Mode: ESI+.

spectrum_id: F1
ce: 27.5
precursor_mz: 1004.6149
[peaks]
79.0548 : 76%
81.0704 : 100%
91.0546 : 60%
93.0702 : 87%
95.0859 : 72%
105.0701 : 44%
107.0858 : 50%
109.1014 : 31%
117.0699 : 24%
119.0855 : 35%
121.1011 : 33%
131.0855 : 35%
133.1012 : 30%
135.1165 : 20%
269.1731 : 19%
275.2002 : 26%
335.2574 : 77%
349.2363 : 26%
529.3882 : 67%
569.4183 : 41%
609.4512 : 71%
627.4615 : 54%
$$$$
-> Low-mass fragments fit 135.1165 C10H15+, 133.1012 C10H13+, 131.0855 C10H11+, 121.1011 C9H13+, 119.0855 C9H11+, 117.0699 C9H9+, 109.1014 C8H13+, 107.0858 C8H11+, 105.0701 C8H9+, 95.0859 C7H11+, 93.0702 C7H9+, 91.0546 C7H7+, 81.0704 C6H9+, 79.0548 C6H7+.

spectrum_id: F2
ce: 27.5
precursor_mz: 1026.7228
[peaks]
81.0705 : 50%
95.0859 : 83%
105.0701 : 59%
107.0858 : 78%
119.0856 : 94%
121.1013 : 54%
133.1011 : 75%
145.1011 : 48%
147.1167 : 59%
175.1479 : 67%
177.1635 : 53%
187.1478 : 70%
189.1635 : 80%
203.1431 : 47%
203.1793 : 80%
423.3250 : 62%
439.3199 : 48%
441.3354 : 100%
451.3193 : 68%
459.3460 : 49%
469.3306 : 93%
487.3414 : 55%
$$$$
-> Low-mass fragments fit 147.1167 C11H15+, 145.1011 C11H13+, 133.1011 C10H13+, 121.1013 C9H13+, 119.0856 C9H11+, 107.0858 C8H11+, 105.0701 C8H9+, 95.0859 C7H11+, 81.0705 C6H9+.

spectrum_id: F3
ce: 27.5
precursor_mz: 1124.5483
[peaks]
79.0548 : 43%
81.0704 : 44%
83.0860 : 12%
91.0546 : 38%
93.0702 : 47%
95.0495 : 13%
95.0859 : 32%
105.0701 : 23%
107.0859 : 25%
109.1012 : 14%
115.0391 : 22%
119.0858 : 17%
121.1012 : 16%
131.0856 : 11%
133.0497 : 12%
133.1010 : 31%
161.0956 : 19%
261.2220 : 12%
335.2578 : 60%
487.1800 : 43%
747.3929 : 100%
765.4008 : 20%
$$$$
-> Low-mass fragments fit 133.1010 C10H13+, 133.0497 C5H9O4+, 131.0856 C10H11+, 121.1012 C9H13+, 119.0858 C9H11+, 115.0391 C5H7O3+, 109.1012 C8H13+, 107.0859 C8H11+, 105.0701 C8H9+, 95.0859 C7H11+, 95.0495 C6H7O+, 93.0702 C7H9+, 91.0546 C7H7+, 83.0860 C6H11+, 81.0704 C6H9+, 79.0548 C6H7+.

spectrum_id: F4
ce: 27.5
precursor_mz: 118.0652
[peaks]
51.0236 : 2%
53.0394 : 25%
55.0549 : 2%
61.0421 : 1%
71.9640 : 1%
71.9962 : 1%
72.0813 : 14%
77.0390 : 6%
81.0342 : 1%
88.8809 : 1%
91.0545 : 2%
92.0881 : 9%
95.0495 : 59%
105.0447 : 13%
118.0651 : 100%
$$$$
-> Ion formula C8H8N+; adduct and structure open.

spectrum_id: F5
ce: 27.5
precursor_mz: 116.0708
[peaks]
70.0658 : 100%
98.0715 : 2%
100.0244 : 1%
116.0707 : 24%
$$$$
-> C5H10NO2+; most likely C5H9NO2 as [M+H]+. No structure assigned. (p = 0.79).
Fragment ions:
70.0658 = C4H8N+ loss of CH2O2
116.0707 = C5H10NO2+ (precursor)
Structure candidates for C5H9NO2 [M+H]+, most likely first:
36% Proline, O=C(O)C1CCCN1
3% Allylglycine, C=CCC(N)C(=O)O
61% none of these

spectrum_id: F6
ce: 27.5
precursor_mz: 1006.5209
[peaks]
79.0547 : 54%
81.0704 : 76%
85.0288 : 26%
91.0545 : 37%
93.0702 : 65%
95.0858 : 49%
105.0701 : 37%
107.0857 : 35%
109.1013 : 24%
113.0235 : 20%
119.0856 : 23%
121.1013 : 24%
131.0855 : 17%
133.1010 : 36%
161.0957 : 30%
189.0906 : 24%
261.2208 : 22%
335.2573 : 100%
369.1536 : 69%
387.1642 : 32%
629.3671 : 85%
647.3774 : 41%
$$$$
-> C48H80NO21+; most likely C48H76O21 as [M+NH4]+. No structure assigned. (p = 0.89).
Fragment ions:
79.0547 = C6H7+
81.0704 = C6H9+
85.0288 = C4H5O2+
91.0545 = C7H7+
93.0702 = C7H9+
95.0858 = C7H11+
105.0701 = C8H9+
107.0857 = C8H11+
109.1013 = C8H13+
113.0235 = C5H5O3+
119.0856 = C9H11+
121.1013 = C9H13+
131.0855 = C10H11+
133.1010 = C10H13+
161.0957 = C11H13O+
189.0906 = C12H13O2+
261.2208 = C18H29O+
335.2573 = C21H35O3+
369.1536 = C18H25O8+
387.1642 = C18H27O9+
629.3671 = C36H53O9+
647.3774 = C36H55O10+

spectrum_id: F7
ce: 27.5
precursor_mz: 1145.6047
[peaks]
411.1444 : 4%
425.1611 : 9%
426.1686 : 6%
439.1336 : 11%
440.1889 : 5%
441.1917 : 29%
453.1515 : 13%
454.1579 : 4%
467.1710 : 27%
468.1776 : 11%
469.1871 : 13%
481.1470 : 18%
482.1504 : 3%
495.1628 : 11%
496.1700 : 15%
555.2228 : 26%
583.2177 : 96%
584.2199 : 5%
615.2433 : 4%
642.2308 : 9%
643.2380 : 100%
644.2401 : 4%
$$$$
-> Best ion formula, uncertain: C64H89O18+. (p = 0.57).
Fragment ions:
411.1444 = C23H23O7+
425.1611 = C24H25O7+
439.1336 = C31H19O3+
441.1917 = C25H29O7+
467.1710 = C26H27O8+
468.1776 = C26H28O8+•
469.1871 = C26H29O8+
643.2380 = C33H39O13+

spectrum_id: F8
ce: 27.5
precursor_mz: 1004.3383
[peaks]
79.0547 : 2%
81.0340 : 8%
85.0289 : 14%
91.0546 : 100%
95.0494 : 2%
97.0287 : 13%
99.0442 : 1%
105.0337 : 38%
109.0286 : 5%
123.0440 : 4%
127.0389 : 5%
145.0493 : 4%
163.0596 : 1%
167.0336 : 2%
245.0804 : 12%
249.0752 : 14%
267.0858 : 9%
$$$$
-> Low-mass fragments fit 127.0389 C6H7O3+, 109.0286 C6H5O2+, 97.0287 C5H5O2+, 91.0546 C7H7+, 85.0289 C4H5O2+, 81.0340 C5H5O+.

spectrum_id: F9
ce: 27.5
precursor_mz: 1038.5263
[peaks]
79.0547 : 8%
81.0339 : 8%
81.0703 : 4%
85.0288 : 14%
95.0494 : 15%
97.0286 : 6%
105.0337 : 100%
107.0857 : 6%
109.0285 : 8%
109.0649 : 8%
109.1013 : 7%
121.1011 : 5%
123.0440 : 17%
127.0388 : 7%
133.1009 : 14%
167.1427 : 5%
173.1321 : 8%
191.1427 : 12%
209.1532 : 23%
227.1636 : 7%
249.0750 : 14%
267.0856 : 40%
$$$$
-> Low-mass fragments fit 173.1321 C13H17+, 133.1009 C10H13+, 127.0388 C6H7O3+, 123.0440 C7H7O2+, 121.1011 C9H13+, 109.1013 C8H13+, 109.0649 C7H9O+, 109.0285 C6H5O2+, 107.0857 C8H11+, 97.0286 C5H5O2+, 95.0494 C6H7O+, 85.0288 C4H5O2+, 81.0339 C5H5O+, 79.0547 C6H7+.

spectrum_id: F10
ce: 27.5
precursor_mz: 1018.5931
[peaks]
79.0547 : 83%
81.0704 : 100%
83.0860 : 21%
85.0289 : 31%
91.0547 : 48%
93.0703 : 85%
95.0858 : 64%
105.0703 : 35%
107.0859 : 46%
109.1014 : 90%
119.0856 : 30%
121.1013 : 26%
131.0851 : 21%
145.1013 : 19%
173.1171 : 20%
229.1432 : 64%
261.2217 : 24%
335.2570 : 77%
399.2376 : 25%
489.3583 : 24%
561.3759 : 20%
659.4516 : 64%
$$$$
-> Best ion formula, uncertain: C51H88NO19+. (p = 0.63).
Fragment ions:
79.0547 = C6H7+
81.0704 = C6H9+
83.0860 = C6H11+
85.0289 = C4H5O2+
91.0547 = C7H7+
93.0703 = C7H9+
95.0858 = C7H11+
105.0703 = C8H9+
107.0859 = C8H11+
109.1014 = C8H13+
119.0856 = C9H11+
121.1013 = C9H13+
131.0851 = C10H11+
145.1013 = C11H13+
173.1171 = C9H17O3+
229.1432 = C12H21O4+
261.2217 = C18H29O+
399.2376 = C21H35O7+
489.3583 = C30H49O5+
659.4516 = C39H63O8+

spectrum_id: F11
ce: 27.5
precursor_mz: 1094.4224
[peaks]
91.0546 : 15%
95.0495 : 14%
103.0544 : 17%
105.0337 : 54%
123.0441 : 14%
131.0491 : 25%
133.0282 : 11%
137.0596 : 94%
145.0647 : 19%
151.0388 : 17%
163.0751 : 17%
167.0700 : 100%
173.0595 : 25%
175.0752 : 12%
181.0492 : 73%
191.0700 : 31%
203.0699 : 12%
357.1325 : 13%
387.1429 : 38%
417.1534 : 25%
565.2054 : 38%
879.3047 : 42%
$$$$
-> Low-mass fragments fit 123.0441 C7H7O2+, 103.0544 C8H7+, 95.0495 C6H7O+, 91.0546 C7H7+.

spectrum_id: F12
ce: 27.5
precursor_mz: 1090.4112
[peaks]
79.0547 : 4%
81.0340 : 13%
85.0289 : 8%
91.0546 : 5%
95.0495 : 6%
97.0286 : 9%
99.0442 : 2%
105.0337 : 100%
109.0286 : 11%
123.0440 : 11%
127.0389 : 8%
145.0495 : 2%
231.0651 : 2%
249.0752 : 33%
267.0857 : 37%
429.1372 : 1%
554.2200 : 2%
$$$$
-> Low-mass fragments fit 127.0389 C6H7O3+, 123.0440 C7H7O2+, 109.0286 C6H5O2+, 97.0286 C5H5O2+, 95.0495 C6H7O+, 85.0289 C4H5O2+, 81.0340 C5H5O+.

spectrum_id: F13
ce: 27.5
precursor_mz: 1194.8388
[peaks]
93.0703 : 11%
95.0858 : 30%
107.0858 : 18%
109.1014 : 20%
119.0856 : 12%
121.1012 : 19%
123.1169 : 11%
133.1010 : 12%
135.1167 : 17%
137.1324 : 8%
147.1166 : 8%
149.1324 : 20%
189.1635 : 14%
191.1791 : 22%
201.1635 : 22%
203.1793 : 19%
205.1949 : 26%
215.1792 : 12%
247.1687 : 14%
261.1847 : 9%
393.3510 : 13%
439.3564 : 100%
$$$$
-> Low-mass fragments fit 149.1324 C11H17+, 147.1166 C11H15+, 137.1324 C10H17+, 135.1167 C10H15+, 133.1010 C10H13+, 123.1169 C9H15+, 121.1012 C9H13+, 119.0856 C9H11+, 109.1014 C8H13+, 107.0858 C8H11+, 95.0858 C7H11+, 93.0703 C7H9+.

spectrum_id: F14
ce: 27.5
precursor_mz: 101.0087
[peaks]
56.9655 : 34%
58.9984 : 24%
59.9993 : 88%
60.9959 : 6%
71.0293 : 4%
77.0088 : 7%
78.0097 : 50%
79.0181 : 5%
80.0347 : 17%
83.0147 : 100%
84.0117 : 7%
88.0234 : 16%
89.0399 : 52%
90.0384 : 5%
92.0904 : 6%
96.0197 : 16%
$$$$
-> Neutral losses: C2H2O to 58.9984.

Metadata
Source given for the study: Prunus persica
Acquired on: Q Exactive
Data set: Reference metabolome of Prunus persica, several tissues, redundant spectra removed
